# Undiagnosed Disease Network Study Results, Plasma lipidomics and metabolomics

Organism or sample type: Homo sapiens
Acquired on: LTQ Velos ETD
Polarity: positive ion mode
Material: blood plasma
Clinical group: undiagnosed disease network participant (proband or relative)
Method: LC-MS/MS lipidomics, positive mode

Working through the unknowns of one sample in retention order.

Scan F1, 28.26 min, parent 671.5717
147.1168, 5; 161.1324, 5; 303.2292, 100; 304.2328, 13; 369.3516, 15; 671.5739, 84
A weak lead: CE 18:2, C45H76O2, [M+Na]+.
Fragment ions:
  147.1168 C11H15+
  161.1324 C12H17+
  303.2292 C18H32NaO2+
  369.3516 C27H45+
  671.5739 precursor

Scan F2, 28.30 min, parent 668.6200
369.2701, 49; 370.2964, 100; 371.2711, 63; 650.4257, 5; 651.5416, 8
Ion formula probably C41H82NO5+. This scan alone may not settle the call. Much of the strong signal is not assigned to this ion.

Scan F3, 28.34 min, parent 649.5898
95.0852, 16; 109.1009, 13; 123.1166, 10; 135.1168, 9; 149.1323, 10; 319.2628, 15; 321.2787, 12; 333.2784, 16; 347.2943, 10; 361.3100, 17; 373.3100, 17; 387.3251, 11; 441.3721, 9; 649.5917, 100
A weak lead: CE 18:2, C45H76O2, [M+H]+.
Fragment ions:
  95.0852 C7H11+
  109.1009 C8H13+
  123.1166 C9H15+
  135.1168 C10H15+
  149.1323 C11H17+
  319.2628 C21H35O2+
  321.2787 C21H37O2+
  333.2784 C22H37O2+
  347.2943 C23H39O2+
  361.3100 C24H41O2+
  373.3100 C25H41O2+
  387.3251 C26H43O2+
  441.3721 C30H49O2+
  649.5917 precursor

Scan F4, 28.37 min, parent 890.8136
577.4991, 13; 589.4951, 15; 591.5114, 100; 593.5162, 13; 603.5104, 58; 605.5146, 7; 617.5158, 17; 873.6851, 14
The ion is C56H108NO6+. This scan alone may not settle the call. Much of the strong signal is not assigned to this ion.

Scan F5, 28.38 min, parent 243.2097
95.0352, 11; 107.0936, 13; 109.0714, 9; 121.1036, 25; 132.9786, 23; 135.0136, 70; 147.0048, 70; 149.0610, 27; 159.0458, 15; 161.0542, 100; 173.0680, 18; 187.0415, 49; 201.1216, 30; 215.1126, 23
The ion is C18H27+. This scan alone may not settle the call. Much of the strong signal is not assigned to this ion.

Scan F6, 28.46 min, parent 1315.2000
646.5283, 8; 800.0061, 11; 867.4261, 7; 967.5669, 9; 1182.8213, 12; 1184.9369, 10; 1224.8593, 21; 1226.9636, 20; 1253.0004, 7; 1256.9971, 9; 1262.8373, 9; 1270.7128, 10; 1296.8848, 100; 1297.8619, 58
Ion formula probably C90H156NO4+. This ion alone may not settle the call. Much of the strong signal is not assigned to this ion.

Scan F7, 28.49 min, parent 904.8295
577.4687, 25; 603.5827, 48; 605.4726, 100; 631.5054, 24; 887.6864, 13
Ion formula probably C57H110NO6+. Much of the strong signal is not assigned to this ion.

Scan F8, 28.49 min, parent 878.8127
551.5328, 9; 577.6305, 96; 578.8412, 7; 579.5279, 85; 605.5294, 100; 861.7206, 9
Ion formula probably C55H108NO6+.
